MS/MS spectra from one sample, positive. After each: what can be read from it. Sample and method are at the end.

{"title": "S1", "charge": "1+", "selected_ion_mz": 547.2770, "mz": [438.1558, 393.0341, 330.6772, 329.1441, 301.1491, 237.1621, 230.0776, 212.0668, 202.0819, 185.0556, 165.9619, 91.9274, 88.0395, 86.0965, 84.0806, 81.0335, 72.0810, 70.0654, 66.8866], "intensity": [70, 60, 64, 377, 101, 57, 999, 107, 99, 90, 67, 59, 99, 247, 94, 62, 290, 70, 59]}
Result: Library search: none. Formula: undetermined. Fragments with one fitting formula: 88.0395 C3H6NO2+, 86.0965 C5H12N+, 84.0806 C5H10N+, 72.0810 C4H10N+, 70.0654 C4H8N+. Commonly read as 86.0965 (leucine or isoleucine immonium), though other structures fit. Retention time: 88 s.

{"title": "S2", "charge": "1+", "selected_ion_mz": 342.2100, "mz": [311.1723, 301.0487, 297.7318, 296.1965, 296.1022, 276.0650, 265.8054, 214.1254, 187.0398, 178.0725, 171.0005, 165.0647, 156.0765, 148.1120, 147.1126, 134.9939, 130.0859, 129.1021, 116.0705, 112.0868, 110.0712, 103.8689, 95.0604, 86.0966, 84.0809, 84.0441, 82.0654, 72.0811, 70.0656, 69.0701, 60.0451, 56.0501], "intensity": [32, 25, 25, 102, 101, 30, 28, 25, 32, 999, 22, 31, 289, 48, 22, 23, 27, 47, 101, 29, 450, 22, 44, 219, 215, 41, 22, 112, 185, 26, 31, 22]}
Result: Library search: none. Formula: undetermined. Fragments with one fitting formula: 116.0705 C5H10NO2+, 86.0966 C5H12N+, 84.0809 C5H10N+, 72.0811 C4H10N+, 70.0656 C4H8N+. Commonly read as 86.0966 (leucine or isoleucine immonium), 84.0809 (lysine or pipecolate immonium), 70.0656 (proline immonium), though other structures fit. Retention time: 92 s.

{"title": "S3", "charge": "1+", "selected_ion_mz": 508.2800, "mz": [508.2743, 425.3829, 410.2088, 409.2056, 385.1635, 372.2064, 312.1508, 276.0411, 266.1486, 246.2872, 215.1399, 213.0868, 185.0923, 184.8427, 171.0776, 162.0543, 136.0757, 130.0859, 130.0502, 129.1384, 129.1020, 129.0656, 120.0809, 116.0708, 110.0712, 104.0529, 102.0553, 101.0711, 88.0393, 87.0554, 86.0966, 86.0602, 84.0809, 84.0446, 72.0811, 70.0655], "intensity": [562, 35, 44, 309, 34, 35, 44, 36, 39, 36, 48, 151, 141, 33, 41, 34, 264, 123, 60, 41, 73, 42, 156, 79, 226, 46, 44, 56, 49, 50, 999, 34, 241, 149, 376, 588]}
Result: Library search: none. Tentative formulas, best first: C29H38N3O5+ (97% of fragment height). Fragments with one fitting formula: 130.0502 C5H8NO3+, 120.0809 C8H10N+, 116.0708 C5H10NO2+, 101.0711 C4H9N2O+, 86.0966 C5H12N+, 84.0809 C5H10N+, 84.0446 C4H6NO+, 72.0811 C4H10N+, 70.0655 C4H8N+. Commonly read as 120.0809 (phenylalanine immonium), 86.0966 (leucine or isoleucine immonium), 84.0809 (lysine or pipecolate immonium), though other structures fit. Retention time: 122 s.

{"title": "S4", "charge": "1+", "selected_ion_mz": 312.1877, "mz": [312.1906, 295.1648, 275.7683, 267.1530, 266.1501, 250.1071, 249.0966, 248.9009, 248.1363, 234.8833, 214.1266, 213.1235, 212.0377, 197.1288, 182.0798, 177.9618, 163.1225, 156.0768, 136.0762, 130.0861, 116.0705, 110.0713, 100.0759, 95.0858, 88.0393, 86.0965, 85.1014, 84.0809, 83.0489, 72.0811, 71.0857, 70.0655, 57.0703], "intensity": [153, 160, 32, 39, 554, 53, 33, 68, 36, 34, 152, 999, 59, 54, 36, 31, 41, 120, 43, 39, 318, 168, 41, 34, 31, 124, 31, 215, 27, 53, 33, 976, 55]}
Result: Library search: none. Tentative formulas, best first: C13H27N3NaO4+ (86% of fragment height). Fragments with one fitting formula: 116.0705 C5H10NO2+, 86.0965 C5H12N+, 84.0809 C5H10N+, 72.0811 C4H10N+, 70.0655 C4H8N+, 57.0703 C4H9+. Commonly read as 84.0809 (lysine or pipecolate immonium), 70.0655 (proline immonium), though other structures fit. Retention time: 44 s.

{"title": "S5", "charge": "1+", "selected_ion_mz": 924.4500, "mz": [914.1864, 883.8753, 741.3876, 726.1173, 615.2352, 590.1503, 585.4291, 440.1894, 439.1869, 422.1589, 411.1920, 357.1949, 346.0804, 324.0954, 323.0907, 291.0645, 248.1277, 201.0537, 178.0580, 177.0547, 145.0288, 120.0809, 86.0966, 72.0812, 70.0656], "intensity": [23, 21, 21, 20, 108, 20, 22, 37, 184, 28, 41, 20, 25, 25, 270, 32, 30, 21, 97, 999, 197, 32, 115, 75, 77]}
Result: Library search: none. Formula: undetermined. Fragments with one fitting formula: 86.0966 C5H12N+, 72.0812 C4H10N+, 70.0656 C4H8N+. Retention time: 213 s.

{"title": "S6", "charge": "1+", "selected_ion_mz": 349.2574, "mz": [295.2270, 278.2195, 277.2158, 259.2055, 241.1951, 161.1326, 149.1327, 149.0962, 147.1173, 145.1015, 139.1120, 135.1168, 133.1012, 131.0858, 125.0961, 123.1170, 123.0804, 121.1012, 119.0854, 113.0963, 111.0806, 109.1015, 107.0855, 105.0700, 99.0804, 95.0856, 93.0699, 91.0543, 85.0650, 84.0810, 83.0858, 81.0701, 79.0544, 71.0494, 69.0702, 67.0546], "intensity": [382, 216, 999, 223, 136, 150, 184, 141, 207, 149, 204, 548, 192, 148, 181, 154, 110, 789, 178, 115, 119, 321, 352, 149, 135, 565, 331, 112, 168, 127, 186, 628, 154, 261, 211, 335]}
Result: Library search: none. Formula: undetermined. Losses from the precursor: 3 H2O to 295.2270. Fragments with one fitting formula: 161.1326 C12H17+, 149.1327 C11H17+, 147.1173 C11H15+, 145.1015 C11H13+, 135.1168 C10H15+, 133.1012 C10H13+, 131.0858 C10H11+, 123.1170 C9H15+, 121.1012 C9H13+, 119.0854 C9H11+, 109.1015 C8H13+, 107.0855 C8H11+, 105.0700 C8H9+, 95.0856 C7H11+, 93.0699 C7H9+, 91.0543 C7H7+, 84.0810 C5H10N+, 83.0858 C6H11+, 81.0701 C6H9+, 79.0544 C6H7+, 69.0702 C5H9+, 67.0546 C5H7+. Retention time: 183 s.

{"title": "S7", "charge": "1+", "selected_ion_mz": 280.1277, "mz": [280.1269, 263.1027, 236.1830, 235.1806, 201.1249, 156.0769, 152.0565, 151.1232, 149.0233, 147.1129, 133.0608, 132.0118, 130.0865, 129.1025, 121.0841, 120.0809, 116.0706, 110.0713, 110.0600, 102.0550, 87.0554, 86.0967, 85.0285, 84.0810, 84.0446, 74.0603, 72.0811, 70.0655, 56.0501], "intensity": [79, 86, 37, 207, 27, 31, 40, 88, 30, 54, 234, 67, 133, 69, 65, 999, 38, 69, 39, 33, 49, 151, 29, 299, 58, 43, 130, 195, 31], "assignment": ["C13H18N3O4+ (precursor)", "C13H15N2O4+ (loss of NH3)", "", "", "", "", "", "C9H15N2+ (loss of C4H3NO4)", "", "", "C4H9N2O3+ (loss of C9H9NO)", "", "C6H12NO2+ (loss of C7H6N2O2)", "C6H13N2O+ (loss of C7H5NO3)", "", "C8H10N+ (loss of C5H8N2O4)", "", "C5H8N3+ (loss of C8H10O4)", "", "", "C3H7N2O+ (loss of C10H11NO3)", "C5H12N+ (loss of C8H6N2O4)", "", "C5H10N+ (loss of C8H8N2O4)", "C4H6NO+ (loss of C9H12N2O3)", "C3H8NO+", "C4H10N+", "C4H8N+", ""]}
Result: Tentatively Phe-Asn, NC(=O)CC(NC(=O)C(N)Cc1ccccc1)C(=O)O or a related isomer (C13H17N3O4, [M+H]+). Likely class: Carboxylic acids and derivatives. Retention time: 27 s.
Chance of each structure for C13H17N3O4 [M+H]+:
  Phe-Asn, NC(=O)CC(NC(=O)C(N)Cc1ccccc1)C(=O)O (0.58)
  other (0.42)

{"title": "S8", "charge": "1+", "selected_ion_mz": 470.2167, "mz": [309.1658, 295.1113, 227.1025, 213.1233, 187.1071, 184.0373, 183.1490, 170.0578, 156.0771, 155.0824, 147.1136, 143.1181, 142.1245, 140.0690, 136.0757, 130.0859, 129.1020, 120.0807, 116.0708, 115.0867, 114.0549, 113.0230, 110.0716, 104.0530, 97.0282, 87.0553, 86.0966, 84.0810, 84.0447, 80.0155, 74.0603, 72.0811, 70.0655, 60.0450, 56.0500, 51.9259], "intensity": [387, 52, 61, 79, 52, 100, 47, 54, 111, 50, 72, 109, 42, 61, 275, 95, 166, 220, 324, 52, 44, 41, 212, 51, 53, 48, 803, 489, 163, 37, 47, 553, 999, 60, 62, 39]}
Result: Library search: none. Formula: undetermined. Fragments with one fitting formula: 120.0807 C8H10N+, 116.0708 C5H10NO2+, 115.0867 C5H11N2O+, 86.0966 C5H12N+, 84.0810 C5H10N+, 84.0447 C4H6NO+, 72.0811 C4H10N+, 70.0655 C4H8N+, 60.0450 C2H6NO+, 56.0500 C3H6N+. Commonly read as 120.0807 (phenylalanine immonium), 86.0966 (leucine or isoleucine immonium), 84.0810 (lysine or pipecolate immonium), though other structures fit. Retention time: 124 s.

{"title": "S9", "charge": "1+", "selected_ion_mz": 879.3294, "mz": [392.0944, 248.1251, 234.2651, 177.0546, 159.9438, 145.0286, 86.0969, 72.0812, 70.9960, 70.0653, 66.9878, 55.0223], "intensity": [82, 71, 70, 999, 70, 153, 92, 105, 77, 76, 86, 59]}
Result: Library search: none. Formula: undetermined. Fragments with one fitting formula: 86.0969 C5H12N+, 72.0812 C4H10N+, 70.0653 C4H8N+. Retention time: 244 s.

{"title": "S10", "charge": "1+", "selected_ion_mz": 344.2062, "mz": [327.2021, 320.0084, 303.0045, 262.1408, 250.9885, 215.1406, 201.1232, 197.1283, 189.1238, 186.1238, 183.1132, 177.1121, 173.1282, 172.1339, 169.0973, 157.1340, 147.1129, 143.1179, 141.1026, 133.0862, 133.0318, 130.0863, 129.1024, 127.0863, 116.0707, 110.0712, 102.0553, 89.0597, 88.0396, 86.0966, 84.0810, 84.0446, 82.0654, 74.0604, 72.0811, 70.0655], "intensity": [58, 40, 41, 49, 37, 34, 42, 35, 53, 121, 39, 104, 35, 47, 37, 37, 111, 60, 41, 291, 35, 200, 186, 41, 146, 121, 111, 393, 56, 999, 405, 49, 43, 40, 452, 430], "assignment": ["", "", "", "", "", "", "", "", "", "", "", "C8H17O4+ (loss of C9H13NO2)", "", "C9H18NO2+ (loss of C8H12O4)", "", "", "", "", "", "C6H13O3+", "", "C6H12NO2+", "", "", "C5H10NO2+", "", "C4H8NO2+", "C4H9O2+", "C3H6NO2+", "C5H12N+", "C5H10N+", "C4H6NO+", "C5H8N+", "C3H8NO+", "C4H10N+", "C4H8N+"]}
Result: Best ion formula, uncertain: C17H30NO6+. Another ion of the same compound would help confirm this. Retention time: 100 s.

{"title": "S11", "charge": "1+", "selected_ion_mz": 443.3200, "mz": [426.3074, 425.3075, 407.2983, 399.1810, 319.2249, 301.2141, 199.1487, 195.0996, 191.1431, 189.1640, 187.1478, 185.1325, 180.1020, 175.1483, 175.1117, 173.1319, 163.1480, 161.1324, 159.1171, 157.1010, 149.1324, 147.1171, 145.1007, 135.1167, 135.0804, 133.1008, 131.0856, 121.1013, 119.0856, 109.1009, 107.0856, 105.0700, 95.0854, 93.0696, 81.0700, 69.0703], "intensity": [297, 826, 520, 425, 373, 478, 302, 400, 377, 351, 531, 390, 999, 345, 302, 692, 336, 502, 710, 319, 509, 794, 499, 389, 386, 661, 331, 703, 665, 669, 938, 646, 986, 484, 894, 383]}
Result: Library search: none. Formula: undetermined. Losses from the precursor: 2 H2O to 407.2983. Fragments with one fitting formula: 173.1319 C13H17+, 163.1480 C12H19+, 161.1324 C12H17+, 159.1171 C12H15+, 157.1010 C12H13+, 149.1324 C11H17+, 147.1171 C11H15+, 145.1007 C11H13+, 135.1167 C10H15+, 133.1008 C10H13+, 131.0856 C10H11+, 121.1013 C9H13+, 119.0856 C9H11+, 109.1009 C8H13+, 107.0856 C8H11+, 105.0700 C8H9+, 95.0854 C7H11+, 93.0696 C7H9+, 81.0700 C6H9+, 69.0703 C5H9+. Retention time: 236 s.

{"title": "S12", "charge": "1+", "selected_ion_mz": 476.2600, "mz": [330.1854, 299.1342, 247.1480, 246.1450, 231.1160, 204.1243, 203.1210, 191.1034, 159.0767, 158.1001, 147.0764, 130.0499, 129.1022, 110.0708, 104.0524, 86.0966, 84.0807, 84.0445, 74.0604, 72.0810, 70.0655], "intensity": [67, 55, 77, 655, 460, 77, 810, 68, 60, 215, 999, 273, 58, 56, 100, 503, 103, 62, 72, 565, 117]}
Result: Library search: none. Formula: undetermined. Fragments with one fitting formula: 147.0764 C5H11N2O3+, 130.0499 C5H8NO3+, 110.0708 C5H8N3+, 86.0966 C5H12N+, 84.0807 C5H10N+, 84.0445 C4H6NO+, 74.0604 C3H8NO+, 72.0810 C4H10N+, 70.0655 C4H8N+. Commonly read as 86.0966 (leucine or isoleucine immonium), though other structures fit. Retention time: 91 s.

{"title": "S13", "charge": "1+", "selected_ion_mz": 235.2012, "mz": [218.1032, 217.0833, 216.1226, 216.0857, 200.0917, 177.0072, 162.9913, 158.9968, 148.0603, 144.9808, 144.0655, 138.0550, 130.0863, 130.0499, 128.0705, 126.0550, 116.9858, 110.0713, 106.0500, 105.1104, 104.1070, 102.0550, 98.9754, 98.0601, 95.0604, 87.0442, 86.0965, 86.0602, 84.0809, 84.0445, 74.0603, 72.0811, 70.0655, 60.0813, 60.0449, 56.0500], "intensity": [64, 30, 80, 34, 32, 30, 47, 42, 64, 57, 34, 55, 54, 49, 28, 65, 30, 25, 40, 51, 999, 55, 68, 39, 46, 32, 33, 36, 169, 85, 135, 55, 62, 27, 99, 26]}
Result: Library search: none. Tentative formulas, best first: C11H27N2O3+ (60% of fragment height). Fragments with one fitting formula: 104.1070 C5H14NO+, 74.0603 C3H8NO+, 72.0811 C4H10N+, 60.0449 C2H6NO+. Commonly read as 104.1070 (choline), though other structures fit. Retention time: 18 s.

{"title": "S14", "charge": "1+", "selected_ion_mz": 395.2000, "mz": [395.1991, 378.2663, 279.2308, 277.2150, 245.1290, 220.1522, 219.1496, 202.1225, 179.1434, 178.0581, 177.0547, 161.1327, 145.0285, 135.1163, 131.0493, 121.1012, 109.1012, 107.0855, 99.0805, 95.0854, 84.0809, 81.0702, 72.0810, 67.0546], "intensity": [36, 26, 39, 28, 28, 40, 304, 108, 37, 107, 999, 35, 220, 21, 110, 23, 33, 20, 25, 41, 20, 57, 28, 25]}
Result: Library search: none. Tentative formulas, best first: C20H31N2O4S+ (88% of fragment height). Fragments with one fitting formula: 81.0702 C6H9+. Retention time: 223 s.

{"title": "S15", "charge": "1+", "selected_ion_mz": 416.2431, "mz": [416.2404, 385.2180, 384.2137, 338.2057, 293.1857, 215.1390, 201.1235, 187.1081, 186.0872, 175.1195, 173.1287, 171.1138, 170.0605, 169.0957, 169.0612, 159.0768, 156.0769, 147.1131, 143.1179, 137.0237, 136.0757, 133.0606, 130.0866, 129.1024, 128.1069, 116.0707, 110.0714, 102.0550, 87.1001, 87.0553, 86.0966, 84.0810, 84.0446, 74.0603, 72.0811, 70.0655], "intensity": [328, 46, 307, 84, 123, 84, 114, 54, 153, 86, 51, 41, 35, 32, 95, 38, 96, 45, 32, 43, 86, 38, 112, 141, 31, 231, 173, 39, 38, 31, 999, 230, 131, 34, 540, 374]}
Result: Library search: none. Formula: undetermined. Fragments with one fitting formula: 130.0866 C6H12NO2+, 116.0707 C5H10NO2+, 86.0966 C5H12N+, 84.0810 C5H10N+, 84.0446 C4H6NO+, 72.0811 C4H10N+, 70.0655 C4H8N+. Commonly read as 86.0966 (leucine or isoleucine immonium), 84.0810 (lysine or pipecolate immonium), 70.0655 (proline immonium), though other structures fit. Retention time: 110 s.

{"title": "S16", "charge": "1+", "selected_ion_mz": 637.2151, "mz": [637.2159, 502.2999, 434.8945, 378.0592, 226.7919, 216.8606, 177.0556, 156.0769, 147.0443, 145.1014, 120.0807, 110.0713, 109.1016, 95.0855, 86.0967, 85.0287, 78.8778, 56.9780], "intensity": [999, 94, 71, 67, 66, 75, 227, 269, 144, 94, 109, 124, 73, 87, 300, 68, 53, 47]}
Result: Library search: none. Formula: undetermined. Fragments with one fitting formula: 145.1014 C11H13+, 120.0807 C8H10N+, 109.1016 C8H13+, 95.0855 C7H11+, 86.0967 C5H12N+, 85.0287 C4H5O2+. Commonly read as 120.0807 (phenylalanine immonium), 86.0967 (leucine or isoleucine immonium), though other structures fit. Retention time: 224 s.

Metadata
Species: Mus musculus
Acquired on: Q Exactive
Preparation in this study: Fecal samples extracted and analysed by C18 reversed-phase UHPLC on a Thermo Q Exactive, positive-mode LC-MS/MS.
Time: day 4 of sleep disruption
Medium: regular chow diet
Material: feces
Treatment: control (no sleep disruption)
Strain: C57BL/6N
Method: C18 RP UHPLC, Q Exactive, positive mode
Latitude and longitude as deposited: 42.06 N, 87.67 W
Data set: ONR MouseStudy
